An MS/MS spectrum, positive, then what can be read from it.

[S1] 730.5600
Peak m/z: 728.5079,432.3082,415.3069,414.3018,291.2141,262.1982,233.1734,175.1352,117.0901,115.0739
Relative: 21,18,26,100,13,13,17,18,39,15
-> Tentative composition C44H76NO7+. Another ion of the same compound would help confirm this. Estimated probability 0.50. Observed at 8.4 min.
Peak assignments: 414.3018 C26H40NO3+; 233.1734 C12H25O4+; 175.1352 C12H17N+•; 117.0901 C6H13O2+

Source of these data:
Organism or sample type: Homo sapiens
Acquired on: maXis
Run details: material: feces
Data set: Danone fermentation study
Tags: fecal, fermentation, fermented foods
Accession: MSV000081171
